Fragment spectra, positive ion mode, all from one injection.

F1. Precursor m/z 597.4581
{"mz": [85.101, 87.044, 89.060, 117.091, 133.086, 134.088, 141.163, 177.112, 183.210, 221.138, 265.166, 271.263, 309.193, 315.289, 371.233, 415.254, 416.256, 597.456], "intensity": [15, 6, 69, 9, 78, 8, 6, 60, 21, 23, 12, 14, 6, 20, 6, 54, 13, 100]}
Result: Ion C31H65O10+, likely [M+H]+ of C31H64O10; structure open. Observed at 6.7 min.
Ranked candidates for C31H64O10 [M+H]+: CCCCCCCCCCCCCOCCOCCOCCOCCOCCOCCOCCOCCOCCO, p=0.35; CCCCCCCCCCC(C)COCCOCCOCCOCCOCCOCCOCCOCCOCCO, p=0.04; CC(C)CCCCCCCCCCOCCOCCOCCOCCOCCOCCOCCOCCOCCO, p=0.04; CCCCCCCC(CCCCC)OCCOCCOCCOCCOCCOCCOCCOCCOCCO, p=0.03; none of these, p=0.54
Peaks: 597.456: C31H65O10+ (precursor); 415.254: C18H39O10+; 315.289: C19H39O3+; 271.263: C17H35O2+; 221.138: C10H21O5+; 183.210: C13H27+; 141.163: C10H21+; 133.086: C6H13O3+; 117.091: C6H13O2+; 89.060: C4H9O2+; 87.044: C4H7O2+; 85.101: C6H13+

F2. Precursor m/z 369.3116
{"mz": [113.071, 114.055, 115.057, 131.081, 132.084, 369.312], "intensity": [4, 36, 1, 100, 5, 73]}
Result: Ion C21H41N2O3+, likely [M+H]+ of C21H40N2O3; structure open. Observed at 6.7 min.
Ranked candidates for C21H40N2O3 [M+H]+: CCCCCCCCCCCCCCCC(=O)NCCN1CCOC1=O (in silico), p=0.19; none of these, p=0.81
Peaks: 369.312: C21H41N2O3+ (precursor); 131.081: C5H11N2O2+; 114.055: C5H8NO2+; 113.071: C5H9N2O+

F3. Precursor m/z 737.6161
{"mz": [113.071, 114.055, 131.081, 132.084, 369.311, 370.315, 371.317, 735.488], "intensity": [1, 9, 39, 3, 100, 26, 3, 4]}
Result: Best ion formula, uncertain: C42H81N4O6+. Observed at 6.7 min.
Peaks: 369.311: C21H41N2O3+; 131.081: C5H11N2O2+; 114.055: C5H8NO2+

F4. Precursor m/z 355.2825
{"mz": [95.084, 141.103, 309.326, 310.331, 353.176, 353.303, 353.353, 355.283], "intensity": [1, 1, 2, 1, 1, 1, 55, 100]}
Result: Best ion formula, uncertain: C21H39O4+. A better scan would help confirm this. Observed at 6.7 min.

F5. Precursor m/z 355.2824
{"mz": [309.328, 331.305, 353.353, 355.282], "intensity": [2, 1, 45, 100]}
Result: Best ion formula, uncertain: C21H39O4+. A better scan would help confirm this. Observed at 6.8 min.

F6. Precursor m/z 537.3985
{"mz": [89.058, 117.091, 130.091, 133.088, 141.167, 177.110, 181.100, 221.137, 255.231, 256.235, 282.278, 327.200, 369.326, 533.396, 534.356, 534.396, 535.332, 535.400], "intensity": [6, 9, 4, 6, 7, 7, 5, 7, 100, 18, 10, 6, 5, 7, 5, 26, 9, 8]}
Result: Ion C28H57O9+, likely [M+H]+ of C28H56O9; structure open. Observed at 6.8 min.
Ranked candidates for C28H56O9 [M+H]+: CCCCCCCCCCCCCC(=O)OCCOCCOCCOCCOCCOCCOCCO, p=0.19; CCCCCCC=CCCCCOCCOCCOCCOCCOCCOCCOCCOCCO, p=0.12; C=C(COCCOCCOCCOCCOCCOCCO)OCOCCCCCCCCCCCC, p=0.03; none of these, p=0.66
Peaks: 327.200: C14H31O8+; 255.231: C16H31O2+; 221.137: C10H21O5+; 117.091: C6H13O2+

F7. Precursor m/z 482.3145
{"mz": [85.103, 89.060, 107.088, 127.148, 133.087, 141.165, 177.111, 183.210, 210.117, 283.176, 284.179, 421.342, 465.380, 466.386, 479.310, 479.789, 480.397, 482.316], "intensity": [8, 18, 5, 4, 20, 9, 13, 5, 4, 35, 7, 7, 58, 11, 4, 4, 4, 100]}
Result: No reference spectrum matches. Formula: undetermined. Low-mass fragments fit 127.148 C9H19+, 89.060 C4H9O2+. Often a marker: 89.060 (polyethylene glycol unit); isomers are possible. Observed at 6.8 min.

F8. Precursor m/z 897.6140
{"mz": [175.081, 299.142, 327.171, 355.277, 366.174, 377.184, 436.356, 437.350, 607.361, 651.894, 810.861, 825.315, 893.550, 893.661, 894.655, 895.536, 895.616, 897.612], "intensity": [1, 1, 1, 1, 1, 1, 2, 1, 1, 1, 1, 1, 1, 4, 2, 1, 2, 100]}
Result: Best ion formula, uncertain: C44H90NaO16+. Another ion of the same compound would help confirm this. Observed at 6.8 min.

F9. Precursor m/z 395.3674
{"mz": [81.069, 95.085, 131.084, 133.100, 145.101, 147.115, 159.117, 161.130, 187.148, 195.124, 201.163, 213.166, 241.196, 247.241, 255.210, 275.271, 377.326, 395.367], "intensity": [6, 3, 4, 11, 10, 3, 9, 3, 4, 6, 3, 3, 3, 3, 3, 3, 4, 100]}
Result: Ion formula C29H47+; adduct and structure open. A better scan would help confirm this. Observed at 6.9 min.

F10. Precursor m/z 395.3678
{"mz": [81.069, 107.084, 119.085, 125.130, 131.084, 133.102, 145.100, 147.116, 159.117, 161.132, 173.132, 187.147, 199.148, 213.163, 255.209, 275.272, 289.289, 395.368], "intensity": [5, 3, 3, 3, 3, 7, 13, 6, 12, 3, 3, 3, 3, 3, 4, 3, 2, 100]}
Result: Best ion formula, uncertain: C29H47+. Observed at 6.9 min.
Ranked candidates: Ikshusterol, CCC(CCC(C)C1CCC2C3C(O)C=C4CC(O)CCC4(C)C3CCC12C)C(C)C as [M+H-2H2O]+, p=0.19; Stigmast-4-ene-3,6-diol, CCC(CCC(C)C1CCC2C3CC(O)C4=CC(O)CCC4(C)C3CCC12C)C(C)C as [M+H-2H2O]+, p=0.04; CCC(CCC(C)C1CCC2C3C=CC4=CC=CCC4(C)C3CCC12C)C(C)C as [M+H]+, p=0.04; none of these, p=0.73
Peaks: 395.368: C29H47+ (precursor); 289.289: C21H37+; 275.272: C20H35+; 255.209: C19H27+; 213.163: C16H21+; 199.148: C15H19+; 187.147: C14H19+; 173.132: C13H17+; 161.132: C12H17+; 159.117: C12H15+; 147.116: C11H15+; 145.100: C11H13+; 133.102: C10H13+; 119.085: C9H11+; 107.084: C8H11+; 81.069: C6H9+

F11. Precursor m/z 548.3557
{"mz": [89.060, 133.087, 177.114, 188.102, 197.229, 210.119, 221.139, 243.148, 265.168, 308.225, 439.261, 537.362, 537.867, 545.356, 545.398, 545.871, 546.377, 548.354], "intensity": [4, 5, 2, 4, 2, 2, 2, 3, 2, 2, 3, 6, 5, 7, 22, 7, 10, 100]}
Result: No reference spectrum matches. Formula: undetermined. Low-mass fragments fit 89.060 C4H9O2+. Often a marker: 89.060 (polyethylene glycol unit); isomers are possible. Observed at 6.9 min.

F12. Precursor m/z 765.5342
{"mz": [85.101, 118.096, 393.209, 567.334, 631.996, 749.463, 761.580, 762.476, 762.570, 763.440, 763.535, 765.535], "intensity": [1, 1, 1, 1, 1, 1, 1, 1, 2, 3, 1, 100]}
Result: Best ion formula, uncertain: C38H78NaO13+. Another ion of the same compound would help confirm this. Observed at 6.9 min.

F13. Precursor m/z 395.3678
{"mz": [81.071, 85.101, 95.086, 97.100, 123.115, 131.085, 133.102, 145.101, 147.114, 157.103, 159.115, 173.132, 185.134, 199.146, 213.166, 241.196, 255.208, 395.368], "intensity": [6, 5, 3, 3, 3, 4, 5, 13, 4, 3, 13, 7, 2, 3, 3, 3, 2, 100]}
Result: Ion formula C29H47+; adduct and structure open. A better scan would help confirm this. Observed at 6.9 min.
Peaks: 395.368: C29H47+ (precursor); 241.196: C18H25+; 173.132: C13H17+; 145.101: C11H13+; 131.085: C10H11+; 97.100: C7H13+; 95.086: C7H11+; 85.101: C6H13+

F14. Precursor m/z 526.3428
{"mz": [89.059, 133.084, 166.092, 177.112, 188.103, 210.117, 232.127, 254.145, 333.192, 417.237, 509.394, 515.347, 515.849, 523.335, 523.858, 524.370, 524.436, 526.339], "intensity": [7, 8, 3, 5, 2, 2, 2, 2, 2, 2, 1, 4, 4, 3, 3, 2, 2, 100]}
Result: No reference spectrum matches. Formula: undetermined. Low-mass fragments fit 89.059 C4H9O2+. Often a marker: 89.059 (polyethylene glycol unit); isomers are possible. Observed at 6.9 min.

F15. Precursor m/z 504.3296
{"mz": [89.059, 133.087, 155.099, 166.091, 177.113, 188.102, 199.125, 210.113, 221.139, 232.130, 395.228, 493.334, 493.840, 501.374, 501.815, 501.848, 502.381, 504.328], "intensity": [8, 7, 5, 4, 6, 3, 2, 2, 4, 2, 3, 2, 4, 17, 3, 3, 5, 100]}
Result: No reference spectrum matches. Formula: undetermined. Low-mass fragments fit 89.059 C4H9O2+. Often a marker: 89.059 (polyethylene glycol unit); isomers are possible. Observed at 6.9 min.

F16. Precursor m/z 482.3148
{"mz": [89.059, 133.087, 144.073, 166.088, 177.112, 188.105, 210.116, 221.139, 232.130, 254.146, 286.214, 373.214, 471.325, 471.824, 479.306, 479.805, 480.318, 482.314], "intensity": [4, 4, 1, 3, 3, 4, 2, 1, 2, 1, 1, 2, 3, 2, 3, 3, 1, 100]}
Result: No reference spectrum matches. Formula: undetermined. Low-mass fragments fit 89.059 C4H9O2+. Often a marker: 89.059 (polyethylene glycol unit); isomers are possible. Observed at 6.9 min.

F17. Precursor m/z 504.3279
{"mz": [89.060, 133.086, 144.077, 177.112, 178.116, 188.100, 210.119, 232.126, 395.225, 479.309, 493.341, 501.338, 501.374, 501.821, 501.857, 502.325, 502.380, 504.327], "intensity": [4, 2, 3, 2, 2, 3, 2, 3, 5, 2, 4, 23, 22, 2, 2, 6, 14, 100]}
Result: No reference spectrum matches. Formula: undetermined. Low-mass fragments fit 144.077 C5H10N3O2+, 133.086 C6H13O3+. Observed at 6.9 min.

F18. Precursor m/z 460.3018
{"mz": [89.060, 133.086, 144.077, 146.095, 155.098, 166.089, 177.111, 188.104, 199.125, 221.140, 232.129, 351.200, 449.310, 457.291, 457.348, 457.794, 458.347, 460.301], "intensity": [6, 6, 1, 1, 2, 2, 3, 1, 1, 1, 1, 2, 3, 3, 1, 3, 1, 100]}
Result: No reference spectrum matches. Formula: undetermined. Low-mass fragments fit 133.086 C6H13O3+, 89.060 C4H9O2+. Often a marker: 133.086 (polyethylene glycol unit), 89.060 (polyethylene glycol unit); isomers are possible. Observed at 7.0 min.

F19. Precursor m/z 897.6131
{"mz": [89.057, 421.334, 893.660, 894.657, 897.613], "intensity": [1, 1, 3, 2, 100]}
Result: Best ion formula, uncertain: C44H90NaO16+. Another ion of the same compound would help confirm this. Observed at 7.0 min.

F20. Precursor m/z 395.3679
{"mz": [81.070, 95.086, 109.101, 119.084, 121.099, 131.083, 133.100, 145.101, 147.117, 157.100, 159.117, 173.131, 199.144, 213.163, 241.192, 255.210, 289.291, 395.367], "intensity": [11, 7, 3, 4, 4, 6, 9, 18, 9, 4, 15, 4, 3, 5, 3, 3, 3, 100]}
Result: Best ion formula, uncertain: C29H47+. Observed at 7.0 min.
Ranked candidates: Ikshusterol, CCC(CCC(C)C1CCC2C3C(O)C=C4CC(O)CCC4(C)C3CCC12C)C(C)C as [M+H-2H2O]+, p=0.19; Stigmast-4-ene-3,6-diol, CCC(CCC(C)C1CCC2C3CC(O)C4=CC(O)CCC4(C)C3CCC12C)C(C)C as [M+H-2H2O]+, p=0.04; CCC(CCC(C)C1CCC2C3C=CC4=CC=CCC4(C)C3CCC12C)C(C)C as [M+H]+, p=0.04; none of these, p=0.73
Peaks: 395.367: C29H47+ (precursor); 255.210: C19H27+; 213.163: C16H21+; 159.117: C12H15+; 147.117: C11H15+; 145.101: C11H13+; 133.100: C10H13+; 119.084: C9H11+; 109.101: C8H13+; 95.086: C7H11+; 81.070: C6H9+

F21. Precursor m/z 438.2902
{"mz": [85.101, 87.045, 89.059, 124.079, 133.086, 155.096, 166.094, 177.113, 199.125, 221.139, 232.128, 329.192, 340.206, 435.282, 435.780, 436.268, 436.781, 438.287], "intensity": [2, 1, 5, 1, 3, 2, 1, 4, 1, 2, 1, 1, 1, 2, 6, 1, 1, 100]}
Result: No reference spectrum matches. Formula: undetermined. Low-mass fragments fit 133.086 C6H13O3+, 89.059 C4H9O2+, 85.101 C6H13+. Often a marker: 133.086 (polyethylene glycol unit), 89.059 (polyethylene glycol unit); isomers are possible. Observed at 7.0 min.

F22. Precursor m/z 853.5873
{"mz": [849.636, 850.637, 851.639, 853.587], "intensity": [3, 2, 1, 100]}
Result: Best ion formula, uncertain: C42H86NaO15+. Another ion of the same compound would help confirm this. Observed at 7.0 min.

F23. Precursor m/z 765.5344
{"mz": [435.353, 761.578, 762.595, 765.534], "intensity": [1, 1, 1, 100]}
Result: Best ion formula, uncertain: C38H78NaO13+. Another ion of the same compound would help confirm this. Observed at 7.0 min.

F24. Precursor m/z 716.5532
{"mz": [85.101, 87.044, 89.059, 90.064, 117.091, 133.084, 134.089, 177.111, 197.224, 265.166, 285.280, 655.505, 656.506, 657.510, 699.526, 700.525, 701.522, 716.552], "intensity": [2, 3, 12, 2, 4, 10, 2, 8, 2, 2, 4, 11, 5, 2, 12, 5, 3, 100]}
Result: Best ion formula, uncertain: C36H78NO12+. A better scan would help confirm this. Observed at 7.0 min.

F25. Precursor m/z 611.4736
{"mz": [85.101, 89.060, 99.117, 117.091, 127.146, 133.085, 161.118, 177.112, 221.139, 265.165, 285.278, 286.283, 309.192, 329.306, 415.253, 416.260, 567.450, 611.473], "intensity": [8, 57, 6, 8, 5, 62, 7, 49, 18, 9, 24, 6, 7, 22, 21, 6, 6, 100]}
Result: [M+H]+ of C32H66O10; probably CCCCCCCCCCCCCCOCCOCCOCCOCCOCCOCCOCCOCCOCCO or a near isomer. Observed at 7.1 min.
Ranked candidates for C32H66O10 [M+H]+: CCCCCCCCCCCCCCOCCOCCOCCOCCOCCOCCOCCOCCOCCO, p=0.72; none of these, p=0.28
Peaks: 611.473: C32H67O10+ (precursor); 415.253: C18H39O10+; 329.306: C20H41O3+; 285.278: C18H37O2+; 265.165: C12H25O6+; 133.085: C6H13O3+; 117.091: C6H13O2+; 99.117: C7H15+; 89.060: C4H9O2+; 85.101: C6H13+
